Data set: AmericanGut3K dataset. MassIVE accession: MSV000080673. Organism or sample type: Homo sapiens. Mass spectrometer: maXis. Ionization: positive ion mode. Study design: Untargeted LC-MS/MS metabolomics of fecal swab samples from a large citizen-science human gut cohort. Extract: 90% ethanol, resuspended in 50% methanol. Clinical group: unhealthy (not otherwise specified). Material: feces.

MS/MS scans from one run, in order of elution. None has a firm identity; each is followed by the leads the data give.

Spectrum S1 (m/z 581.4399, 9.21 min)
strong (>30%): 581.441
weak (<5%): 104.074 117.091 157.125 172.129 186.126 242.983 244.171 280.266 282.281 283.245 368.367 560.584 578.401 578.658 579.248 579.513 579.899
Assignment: Ion formula probably C32H62NaO7+. This scan alone may not settle the call.

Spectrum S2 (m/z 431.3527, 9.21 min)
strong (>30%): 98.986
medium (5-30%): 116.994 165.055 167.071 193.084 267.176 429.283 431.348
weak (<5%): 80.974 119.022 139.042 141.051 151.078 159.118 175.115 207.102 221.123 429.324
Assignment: Ion formula probably C28H47O3+. This scan alone may not settle the call. Some main peaks are unassigned, so the spectrum may be mixed.

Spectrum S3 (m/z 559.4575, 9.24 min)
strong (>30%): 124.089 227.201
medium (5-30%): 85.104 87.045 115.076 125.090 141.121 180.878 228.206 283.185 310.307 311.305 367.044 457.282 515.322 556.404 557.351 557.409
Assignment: Ion formula probably C32H63O7+.
Ranked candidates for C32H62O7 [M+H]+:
CCCCCCCCCCCC(=O)OCCOCCOCCOCCOC(=O)CCCCCCCCCCC, p=0.14
none of these, p=0.86

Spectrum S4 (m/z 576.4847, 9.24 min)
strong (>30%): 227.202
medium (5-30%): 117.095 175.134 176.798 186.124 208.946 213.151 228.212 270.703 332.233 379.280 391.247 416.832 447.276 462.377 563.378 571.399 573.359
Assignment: Ion formula probably C32H66NO7+. This scan alone may not settle the call.

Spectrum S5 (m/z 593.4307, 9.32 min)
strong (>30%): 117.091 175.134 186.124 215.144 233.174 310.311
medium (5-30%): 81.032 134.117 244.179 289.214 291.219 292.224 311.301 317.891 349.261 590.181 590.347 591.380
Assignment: Low-mass fragments fit 134.117 C6H16NO2+, 117.091 C6H13O2+.

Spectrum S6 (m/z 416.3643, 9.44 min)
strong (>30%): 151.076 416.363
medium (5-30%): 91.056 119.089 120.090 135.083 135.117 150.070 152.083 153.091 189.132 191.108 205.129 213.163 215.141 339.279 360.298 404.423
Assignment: Low-mass fragments fit 151.076 C9H11O2+, 135.117 C10H15+.

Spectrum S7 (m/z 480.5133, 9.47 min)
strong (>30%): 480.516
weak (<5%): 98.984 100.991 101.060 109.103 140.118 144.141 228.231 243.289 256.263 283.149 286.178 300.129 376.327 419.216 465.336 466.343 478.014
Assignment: Main product ions: 256.263 C16H34NO+, 228.231 C14H30NO+. Ion formula probably C32H66NO+.

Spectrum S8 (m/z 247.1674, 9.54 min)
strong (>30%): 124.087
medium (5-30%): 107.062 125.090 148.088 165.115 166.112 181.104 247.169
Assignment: Ion formula probably C12H19N6+. This scan alone may not settle the call.

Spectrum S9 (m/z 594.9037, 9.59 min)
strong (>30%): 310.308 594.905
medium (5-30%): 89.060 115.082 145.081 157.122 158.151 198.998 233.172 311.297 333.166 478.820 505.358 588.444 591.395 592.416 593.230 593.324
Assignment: Low-mass fragments fit 89.060 C4H9O2+. Often a marker: 89.060 (polyethylene glycol unit); isomers are possible.

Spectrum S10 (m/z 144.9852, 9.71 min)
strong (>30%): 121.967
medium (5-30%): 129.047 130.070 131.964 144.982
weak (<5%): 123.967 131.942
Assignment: Ion formula probably C5H2N2NaS+. Some main peaks are unassigned, so the spectrum may be mixed.

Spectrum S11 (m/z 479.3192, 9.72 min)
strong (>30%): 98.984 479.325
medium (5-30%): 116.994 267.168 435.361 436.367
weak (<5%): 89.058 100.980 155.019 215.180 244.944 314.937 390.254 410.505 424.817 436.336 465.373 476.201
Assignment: Unknown.

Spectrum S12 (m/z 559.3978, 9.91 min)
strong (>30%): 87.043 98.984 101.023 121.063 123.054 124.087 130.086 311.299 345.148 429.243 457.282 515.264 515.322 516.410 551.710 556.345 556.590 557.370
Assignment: Low-mass fragments fit 101.023 C4H5O3+, 87.043 C4H7O2+.

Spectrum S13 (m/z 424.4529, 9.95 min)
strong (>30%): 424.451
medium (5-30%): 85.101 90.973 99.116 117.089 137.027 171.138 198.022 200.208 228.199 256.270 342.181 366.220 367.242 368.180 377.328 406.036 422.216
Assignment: Ion formula probably C28H58NO+. This scan alone may not settle the call.

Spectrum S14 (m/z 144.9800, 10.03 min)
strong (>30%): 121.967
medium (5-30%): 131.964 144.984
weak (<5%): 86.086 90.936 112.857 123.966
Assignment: Likely inorganic or metal-containing ion.

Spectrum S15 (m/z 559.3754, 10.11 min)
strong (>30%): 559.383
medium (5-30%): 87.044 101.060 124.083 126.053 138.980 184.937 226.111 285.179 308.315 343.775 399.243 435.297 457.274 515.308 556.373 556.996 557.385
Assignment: Low-mass fragments fit 101.060 C5H9O2+, 87.044 C4H7O2+.

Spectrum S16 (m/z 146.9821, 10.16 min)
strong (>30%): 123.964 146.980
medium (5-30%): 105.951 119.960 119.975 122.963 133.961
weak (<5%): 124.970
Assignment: Likely inorganic or metal-containing ion.

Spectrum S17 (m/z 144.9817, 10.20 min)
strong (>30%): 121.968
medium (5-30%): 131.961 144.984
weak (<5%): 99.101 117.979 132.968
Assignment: Likely inorganic or metal-containing ion.

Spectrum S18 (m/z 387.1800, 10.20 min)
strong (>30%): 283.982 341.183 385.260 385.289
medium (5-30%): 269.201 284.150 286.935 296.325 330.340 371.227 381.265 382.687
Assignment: Ion formula probably C20H28NaO6+. This scan alone may not settle the call.

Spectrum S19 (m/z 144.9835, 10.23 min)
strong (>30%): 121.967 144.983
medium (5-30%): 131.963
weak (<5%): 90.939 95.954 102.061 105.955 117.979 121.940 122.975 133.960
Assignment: Ion formula probably C5H2N2NaS+. This scan alone may not settle the call. Some main peaks are unassigned, so the spectrum may be mixed.

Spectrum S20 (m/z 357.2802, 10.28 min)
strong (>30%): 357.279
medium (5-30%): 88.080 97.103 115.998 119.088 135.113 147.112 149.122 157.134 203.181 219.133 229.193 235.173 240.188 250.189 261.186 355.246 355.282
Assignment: Ion formula C24H37O2+; adduct and structure open. This scan alone may not settle the call.

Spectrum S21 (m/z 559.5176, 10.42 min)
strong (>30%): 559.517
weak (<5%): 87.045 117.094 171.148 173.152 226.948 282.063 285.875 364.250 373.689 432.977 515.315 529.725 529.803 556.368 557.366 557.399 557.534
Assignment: Ion formula probably C34H68N2NaO2+. Another ion of the same compound would help confirm this.

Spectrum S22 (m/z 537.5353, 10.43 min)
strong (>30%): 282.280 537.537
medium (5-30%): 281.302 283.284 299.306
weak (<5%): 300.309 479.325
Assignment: Tentatively N-[2-(hexadecanoylamino)ethyl]hexadecanamide, CCCCCCCCCCCCCCCC(=O)NCCNC(=O)CCCCCCCCCCCCCCC or a related isomer (C34H68N2O2, [M+H]+). Likely class: Fatty Acyls. This scan alone may not settle the call.
Ranked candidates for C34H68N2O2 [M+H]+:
N-[2-(hexadecanoylamino)ethyl]hexadecanamide, CCCCCCCCCCCCCCCC(=O)NCCNC(=O)CCCCCCCCCCCCCCC, p=0.59
none of these, p=0.41

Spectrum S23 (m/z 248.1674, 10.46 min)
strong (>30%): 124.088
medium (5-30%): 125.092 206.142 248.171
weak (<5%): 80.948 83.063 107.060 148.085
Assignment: Formula candidates: C12H26NO2S+, score 0.13.
